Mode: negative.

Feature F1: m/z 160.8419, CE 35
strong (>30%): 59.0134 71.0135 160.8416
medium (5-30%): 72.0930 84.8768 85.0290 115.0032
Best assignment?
Unassigned. The spectrum may be mixed. Retention 329 s.

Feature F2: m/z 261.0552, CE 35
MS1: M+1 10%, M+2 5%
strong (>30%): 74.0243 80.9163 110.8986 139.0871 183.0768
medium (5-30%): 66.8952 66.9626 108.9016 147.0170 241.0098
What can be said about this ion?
Composition C9H13N2O5S-; not identified further. A better scan would help confirm this. Much of the strong signal is not assigned to this ion. Retention 327 s.

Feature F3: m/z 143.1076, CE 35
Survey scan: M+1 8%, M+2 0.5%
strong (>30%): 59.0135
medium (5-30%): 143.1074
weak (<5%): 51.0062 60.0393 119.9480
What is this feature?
Ion C8H15O2-, likely [M-H]- of C8H16O2; structure open. Retention 328 s.
Chance of each structure for C8H16O2 [M-H]-: Hexyl acetate, CCCCCCOC(C)=O (25%) | other (75%)
Fragment ions: m/z 143.1074 C8H15O2- precursor | m/z 59.0135 C2H3O2-

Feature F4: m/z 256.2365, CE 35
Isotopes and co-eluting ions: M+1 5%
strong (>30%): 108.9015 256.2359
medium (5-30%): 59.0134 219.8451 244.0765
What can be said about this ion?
Composition C16H31O2-; not identified further. The selected precursor is its M+1 isotope peak. Retention 325 s.

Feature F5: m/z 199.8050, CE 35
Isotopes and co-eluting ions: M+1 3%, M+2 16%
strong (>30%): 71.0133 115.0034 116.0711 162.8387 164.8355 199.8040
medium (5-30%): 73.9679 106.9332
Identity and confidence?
Likely inorganic or metal-containing ion. A better scan would help confirm this. Retention 327 s.

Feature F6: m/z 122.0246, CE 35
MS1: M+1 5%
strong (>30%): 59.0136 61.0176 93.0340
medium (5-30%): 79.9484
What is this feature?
Tentative composition C6H4NO2-. A better scan would help confirm this. Retention 330 s.

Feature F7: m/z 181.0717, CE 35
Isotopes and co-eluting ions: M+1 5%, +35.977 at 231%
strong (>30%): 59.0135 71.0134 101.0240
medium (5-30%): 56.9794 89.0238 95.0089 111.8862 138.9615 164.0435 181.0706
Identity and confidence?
Tentatively Mannitol, OCC(O)C(O)C(O)C(O)CO or a related isomer (C6H14O6, [M-H]-). Retention 327 s.
Chance of each structure for C6H14O6 [M-H]-: Mannitol, OCC(O)C(O)C(O)C(O)CO (61%) | 2-(hydroxymethyl)pentane-1,2,3,4,5-pentol, OCC(O)C(O)C(O)(CO)CO (5%) | hexane-1,1,2,4,5,6-hexol, OCC(O)C(O)CC(O)C(O)O (3%) | hexane-1,2,3,4,5,5-hexol, CC(O)(O)C(O)C(O)C(O)CO (3%) | other (28%)
Fragment ions: m/z 181.0706 C6H13O6- precursor | m/z 101.0240 C4H5O3- | m/z 89.0238 C3H5O3- | m/z 71.0134 C3H3O2- | m/z 59.0135 C2H3O2-

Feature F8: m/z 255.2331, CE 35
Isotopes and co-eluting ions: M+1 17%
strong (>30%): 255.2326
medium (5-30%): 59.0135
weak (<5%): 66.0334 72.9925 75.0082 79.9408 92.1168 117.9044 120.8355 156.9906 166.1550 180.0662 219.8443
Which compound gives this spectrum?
Ion C16H31O2-, likely [M-H]- of C16H32O2; structure open. A better scan would help confirm this. Retention 329 s.
Chance of each structure for C16H32O2 [M-H]-: tetradecan-2-yl acetate, CCCCCCCCCCCCC(C)OC(C)=O (5%) | Tetradecyl acetate, CCCCCCCCCCCCCCOC(C)=O (4%) | tetradecan-6-yl acetate, CCCCCCCCC(CCCCC)OC(C)=O (4%) | tetradecan-7-yl acetate, CCCCCCCC(CCCCCC)OC(C)=O (3%) | other (84%)
Fragment ions: m/z 255.2326 C16H31O2- precursor | m/z 59.0135 C2H3O2-

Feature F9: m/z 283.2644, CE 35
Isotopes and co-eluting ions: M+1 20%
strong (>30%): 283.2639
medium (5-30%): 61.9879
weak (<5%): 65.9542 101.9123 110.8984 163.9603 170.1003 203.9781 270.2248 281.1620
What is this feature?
Tentative composition C18H35O2-. Retention 327 s.

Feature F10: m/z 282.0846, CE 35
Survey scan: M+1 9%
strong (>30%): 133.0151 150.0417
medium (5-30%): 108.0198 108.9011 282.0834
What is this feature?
Likely Guanosine, Nc1nc2c(ncn2C2OC(CO)C(O)C2O)c(=O)[nH]1 (C10H13N5O5, [M-H]-). Likely class: Purine nucleosides. Retention 326 s.
Chance of each structure for C10H13N5O5 [M-H]-: Guanosine, Nc1nc2c(ncn2C2OC(CO)C(O)C2O)c(=O)[nH]1 (82%) | other (18%)
Fragment ions: m/z 282.0834 C10H12N5O5- precursor | m/z 150.0417 C5H4N5O- from *n1cnc2c(=O)[nH]c(N)nc21 | m/z 108.0198 C4H2N3O-

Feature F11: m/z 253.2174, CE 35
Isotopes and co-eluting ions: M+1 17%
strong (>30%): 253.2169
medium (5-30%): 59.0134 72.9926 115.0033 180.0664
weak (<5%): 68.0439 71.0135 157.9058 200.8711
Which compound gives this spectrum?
Tentative composition C16H29O2-. Retention 326 s.

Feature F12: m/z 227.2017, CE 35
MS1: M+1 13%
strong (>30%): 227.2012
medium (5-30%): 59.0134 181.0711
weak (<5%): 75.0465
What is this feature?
Ion C14H27O2-, likely [M-H]- of C14H28O2; structure open. Retention 327 s.
Chance of each structure for C14H28O2 [M-H]-: Dodecyl acetate, CCCCCCCCCCCCOC(C)=O (22%) | other (78%)
Fragment ions: m/z 227.2012 C14H27O2- precursor | m/z 59.0134 C2H3O2-

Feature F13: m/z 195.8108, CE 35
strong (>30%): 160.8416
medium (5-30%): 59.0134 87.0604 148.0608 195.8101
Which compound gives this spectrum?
Likely inorganic or metal-containing ion. A better scan would help confirm this. Retention 329 s.

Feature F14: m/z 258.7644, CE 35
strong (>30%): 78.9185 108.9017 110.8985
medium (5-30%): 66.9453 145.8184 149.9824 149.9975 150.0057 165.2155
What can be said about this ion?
Likely inorganic or metal-containing ion. Retention 326 s.

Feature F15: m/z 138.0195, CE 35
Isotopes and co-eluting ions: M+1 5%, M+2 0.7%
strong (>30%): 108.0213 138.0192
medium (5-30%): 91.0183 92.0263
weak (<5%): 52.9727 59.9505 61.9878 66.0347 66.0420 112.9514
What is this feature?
Composition C6H4NO3-; not identified further. Retention 326 s.

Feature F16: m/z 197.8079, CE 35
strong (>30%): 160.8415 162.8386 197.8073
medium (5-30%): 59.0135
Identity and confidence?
Likely inorganic or metal-containing ion. Retention 329 s.

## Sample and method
Organism or sample type: Vibrio cholerae
Acquired on: Thermo Fusion Orbitrap
Study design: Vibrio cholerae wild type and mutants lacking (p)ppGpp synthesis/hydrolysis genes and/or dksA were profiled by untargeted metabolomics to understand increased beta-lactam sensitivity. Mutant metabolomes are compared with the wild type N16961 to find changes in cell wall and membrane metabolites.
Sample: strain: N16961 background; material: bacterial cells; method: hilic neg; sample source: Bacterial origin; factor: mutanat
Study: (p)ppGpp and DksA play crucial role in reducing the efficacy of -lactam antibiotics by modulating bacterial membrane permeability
